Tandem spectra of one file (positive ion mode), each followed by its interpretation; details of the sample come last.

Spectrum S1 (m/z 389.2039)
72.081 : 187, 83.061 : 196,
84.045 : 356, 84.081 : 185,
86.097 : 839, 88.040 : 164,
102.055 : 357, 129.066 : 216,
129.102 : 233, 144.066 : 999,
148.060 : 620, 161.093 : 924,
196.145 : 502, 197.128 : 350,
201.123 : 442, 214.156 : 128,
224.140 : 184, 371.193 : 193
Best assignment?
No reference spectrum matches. Formula candidates: C16H29N4O7+ (95% of fragment height). Top candidate: [M+H]+ of C16H28N4O7. Under C16H29N4O7+: assigned ions: 371.193 C16H27N4O6+, 224.140 C11H18N3O2+, 214.156 C10H20N3O2+, 201.123 C9H17N2O3+, 197.128 C10H17N2O2+, 196.145 C10H18N3O+, 161.093 C6H13N2O3+, 148.060 C5H10NO4+, 144.066 C6H10NO3+, 129.102 C6H13N2O+, 129.066 C5H9N2O2+, 102.055 C4H8NO2+, 88.040 C3H6NO2+, 86.097 C5H12N+, 84.081 C5H10N+, 84.045 C4H6NO+, 83.061 C4H7N2+, 72.081 C4H10N+. Neutral losses: H2O to 371.193. RT 1.3 min.

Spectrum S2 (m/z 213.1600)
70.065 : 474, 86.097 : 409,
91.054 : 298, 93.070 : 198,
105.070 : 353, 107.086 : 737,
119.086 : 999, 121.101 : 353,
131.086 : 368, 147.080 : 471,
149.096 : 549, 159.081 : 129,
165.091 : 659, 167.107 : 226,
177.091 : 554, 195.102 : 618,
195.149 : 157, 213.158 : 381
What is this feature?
Tentative composition C11H21N2O2+. Confidence 0.73. RT 1.3 min.
Peak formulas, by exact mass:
213.158 precursor
195.149 C11H19N2O+
167.107 C10H15O2+
149.096 C10H13O+
131.086 C10H11+
119.086 C9H11+
107.086 C8H11+
105.070 C8H9+
93.070 C7H9+
91.054 C7H7+
86.097 C5H12N+
70.065 C4H8N+

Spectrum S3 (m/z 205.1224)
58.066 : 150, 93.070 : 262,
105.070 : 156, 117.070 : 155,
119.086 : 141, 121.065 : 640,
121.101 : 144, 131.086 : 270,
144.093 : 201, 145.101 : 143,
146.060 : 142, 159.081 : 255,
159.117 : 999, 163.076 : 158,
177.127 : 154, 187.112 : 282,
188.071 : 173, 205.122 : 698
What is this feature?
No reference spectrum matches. No confident formula. Neutral losses: H2O to 187.112, C3H6 to 163.076, CH2O2 to 159.117, C2H6O to 159.081. Small ions: 159.117 C12H15+, 145.101 C11H13+, 131.086 C10H11+, 121.065 C8H9O+, 119.086 C9H11+, 117.070 C9H9+, 105.070 C8H9+, 93.070 C7H9+, 58.066 C3H8N+. RT 1.3 min.

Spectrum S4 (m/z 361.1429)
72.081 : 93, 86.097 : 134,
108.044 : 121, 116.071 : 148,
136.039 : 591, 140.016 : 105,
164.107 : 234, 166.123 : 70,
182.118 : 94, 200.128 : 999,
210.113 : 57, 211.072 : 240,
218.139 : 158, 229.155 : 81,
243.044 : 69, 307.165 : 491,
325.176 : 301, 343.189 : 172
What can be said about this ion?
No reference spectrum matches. No confident formula. Small ions: 166.123 C10H16NO+, 164.107 C10H14NO+, 116.071 C5H10NO2+, 108.044 C6H6NO+, 86.097 C5H12N+, 72.081 C4H10N+. RT 1.4 min.

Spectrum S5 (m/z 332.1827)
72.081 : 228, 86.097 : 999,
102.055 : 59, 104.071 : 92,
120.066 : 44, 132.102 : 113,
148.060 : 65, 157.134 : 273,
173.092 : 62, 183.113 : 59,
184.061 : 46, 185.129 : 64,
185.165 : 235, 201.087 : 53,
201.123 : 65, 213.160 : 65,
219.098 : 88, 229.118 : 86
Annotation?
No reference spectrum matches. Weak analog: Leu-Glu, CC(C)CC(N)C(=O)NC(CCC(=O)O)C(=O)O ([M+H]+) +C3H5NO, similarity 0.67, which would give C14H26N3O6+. No confident formula. Small ions: 173.092 C7H13N2O3+, 157.134 C8H17N2O+, 148.060 C5H10NO4+, 132.102 C6H14NO2+, 104.071 C4H10NO2+, 102.055 C4H8NO2+, 86.097 C5H12N+, 72.081 C4H10N+. RT 1.4 min.

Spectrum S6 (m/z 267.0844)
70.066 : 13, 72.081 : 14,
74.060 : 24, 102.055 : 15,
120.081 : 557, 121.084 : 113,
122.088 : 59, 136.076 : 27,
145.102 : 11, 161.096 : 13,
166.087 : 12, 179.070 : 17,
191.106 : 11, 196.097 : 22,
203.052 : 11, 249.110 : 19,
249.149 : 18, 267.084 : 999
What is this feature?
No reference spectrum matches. No confident formula. Small ions: 120.081 C8H10N+. RT 1.4 min.

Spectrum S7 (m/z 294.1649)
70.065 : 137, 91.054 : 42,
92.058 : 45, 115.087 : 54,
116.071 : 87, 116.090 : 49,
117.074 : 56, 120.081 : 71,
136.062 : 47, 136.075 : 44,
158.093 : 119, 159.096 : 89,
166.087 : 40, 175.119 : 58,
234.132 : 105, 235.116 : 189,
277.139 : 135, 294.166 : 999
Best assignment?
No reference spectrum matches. No confident formula. Neutral losses: NH3 to 277.139. Small ions: 158.093 C6H12N3O2+, 136.075 C8H10NO+, 120.081 C8H10N+, 116.071 C5H10NO2+, 115.087 C5H11N2O+, 91.054 C7H7+, 70.065 C4H8N+. RT 1.4 min.

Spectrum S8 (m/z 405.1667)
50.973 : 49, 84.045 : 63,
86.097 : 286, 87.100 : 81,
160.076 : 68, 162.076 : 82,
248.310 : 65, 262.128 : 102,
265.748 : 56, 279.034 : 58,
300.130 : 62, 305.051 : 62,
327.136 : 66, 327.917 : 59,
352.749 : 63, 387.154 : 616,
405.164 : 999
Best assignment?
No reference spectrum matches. Formula candidates: C20H25N2O7+ (44% of fragment height). Small ions: 162.076 C6H12NO4+, 86.097 C5H12N+, 84.045 C4H6NO+. RT 1.4 min.

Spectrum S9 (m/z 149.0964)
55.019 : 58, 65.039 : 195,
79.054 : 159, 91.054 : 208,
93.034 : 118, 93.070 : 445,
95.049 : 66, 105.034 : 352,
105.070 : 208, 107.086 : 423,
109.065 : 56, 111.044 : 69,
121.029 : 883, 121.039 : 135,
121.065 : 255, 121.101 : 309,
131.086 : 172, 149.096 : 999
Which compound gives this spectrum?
The ion is C10H13O+. Confidence 1.00. RT 1.5 min.
Peak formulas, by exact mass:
149.096 precursor
131.086 C10H11+
121.065 C8H9O+
109.065 C7H9O+
107.086 C8H11+
105.070 C8H9+
105.034 C7H5O+
95.049 C6H7O+
93.070 C7H9+
93.034 C6H5O+
91.054 C7H7+
79.054 C6H7+
65.039 C5H5+
55.019 C3H3O+

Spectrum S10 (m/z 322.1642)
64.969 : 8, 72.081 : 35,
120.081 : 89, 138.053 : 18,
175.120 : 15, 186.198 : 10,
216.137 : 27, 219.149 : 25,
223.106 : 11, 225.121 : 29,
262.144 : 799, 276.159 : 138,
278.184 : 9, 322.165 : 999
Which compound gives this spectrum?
Tentative composition C17H24NO5+. Confidence 0.76. RT 1.5 min.
Peak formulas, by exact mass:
322.165 precursor
276.159 C16H22NO3+
262.144 C15H20NO3+
120.081 C8H10N+
72.081 C4H10N+

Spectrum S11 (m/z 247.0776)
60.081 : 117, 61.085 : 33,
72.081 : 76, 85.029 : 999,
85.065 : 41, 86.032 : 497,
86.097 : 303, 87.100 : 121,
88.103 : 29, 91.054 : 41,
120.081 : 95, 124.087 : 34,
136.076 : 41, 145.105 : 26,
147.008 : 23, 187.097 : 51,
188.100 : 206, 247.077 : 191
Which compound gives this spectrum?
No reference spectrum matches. No confident formula. Small ions: 85.029 C4H5O2+. RT 1.6 min.

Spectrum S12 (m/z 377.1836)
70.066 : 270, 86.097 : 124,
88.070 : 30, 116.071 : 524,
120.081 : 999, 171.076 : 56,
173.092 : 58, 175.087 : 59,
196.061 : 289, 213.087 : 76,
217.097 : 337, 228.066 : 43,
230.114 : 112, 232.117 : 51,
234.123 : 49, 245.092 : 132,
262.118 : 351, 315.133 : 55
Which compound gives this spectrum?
[M+H]+ of C18H24N4O5; probably Phe-Asn-Pro, NC(=O)CC(NC(=O)C(N)Cc1ccccc1)C(=O)N1CCCC1C(=O)O or a near isomer. Likely class: Carboxylic acids and derivatives. Confidence 0.76. RT 1.6 min.
Ranked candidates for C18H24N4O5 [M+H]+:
Phe-Asn-Pro, NC(=O)CC(NC(=O)C(N)Cc1ccccc1)C(=O)N1CCCC1C(=O)O, p=0.76
not listed, p=0.24
Peak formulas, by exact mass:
315.133 C17H19N2O4+
262.118 C13H16N3O3+
245.092 C13H13N2O3+
234.123 C12H16N3O2+
232.117 C10H18NO5+
230.114 C9H16N3O4+
228.066 C13H10NO3+
217.097 C12H13N2O2+
213.087 C9H13N2O4+
196.061 C9H10NO4+
175.087 C10H11N2O+
173.092 C7H13N2O3+
171.076 C7H11N2O3+
120.081 C8H10N+
116.071 C5H10NO2+
86.097 C5H12N+
70.066 C4H8N+

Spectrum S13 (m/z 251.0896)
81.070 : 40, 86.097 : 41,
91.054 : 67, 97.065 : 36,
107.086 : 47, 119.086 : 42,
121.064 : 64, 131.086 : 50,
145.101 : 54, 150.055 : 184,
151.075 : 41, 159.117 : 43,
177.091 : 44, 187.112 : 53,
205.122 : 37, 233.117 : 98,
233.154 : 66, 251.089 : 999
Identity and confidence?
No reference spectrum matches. No confident formula. Small ions: 145.101 C11H13+, 121.064 C8H9O+, 119.086 C9H11+, 107.086 C8H11+, 97.065 C6H9O+, 91.054 C7H7+, 86.097 C5H12N+, 81.070 C6H9+. RT 1.7 min.

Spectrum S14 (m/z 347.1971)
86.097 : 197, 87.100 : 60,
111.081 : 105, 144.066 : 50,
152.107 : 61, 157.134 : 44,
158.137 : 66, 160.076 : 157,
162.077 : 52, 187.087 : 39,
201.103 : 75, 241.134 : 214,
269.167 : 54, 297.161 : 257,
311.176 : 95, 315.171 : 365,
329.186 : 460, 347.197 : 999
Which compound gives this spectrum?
Tentative composition C19H27N2O4+. Confidence 0.60. RT 1.7 min.
Peak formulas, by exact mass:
347.197 precursor
329.186 C19H25N2O3+
315.171 C18H23N2O3+
311.176 C19H23N2O2+
241.134 C15H17N2O+
201.103 C12H13N2O+
187.087 C11H11N2O+
162.077 C6H12NO4+
160.076 C10H10NO+
157.134 C8H17N2O+
152.107 C9H14NO+
144.066 C6H10NO3+
111.081 C7H11O+
86.097 C5H12N+

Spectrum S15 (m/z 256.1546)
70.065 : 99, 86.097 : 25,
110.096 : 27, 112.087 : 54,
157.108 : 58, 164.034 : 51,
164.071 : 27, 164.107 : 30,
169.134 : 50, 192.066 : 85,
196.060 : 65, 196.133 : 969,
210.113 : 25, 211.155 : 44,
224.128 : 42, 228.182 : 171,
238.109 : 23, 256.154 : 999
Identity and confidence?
Tentative composition C13H22NO4+. Confidence 0.76. RT 1.7 min.
Peak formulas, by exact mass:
256.154 precursor
224.128 C12H18NO3+
196.133 C11H18NO2+
70.065 C4H8N+

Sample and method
Source given for the study: environmental samples
MS platform: Q Exactive
Preparation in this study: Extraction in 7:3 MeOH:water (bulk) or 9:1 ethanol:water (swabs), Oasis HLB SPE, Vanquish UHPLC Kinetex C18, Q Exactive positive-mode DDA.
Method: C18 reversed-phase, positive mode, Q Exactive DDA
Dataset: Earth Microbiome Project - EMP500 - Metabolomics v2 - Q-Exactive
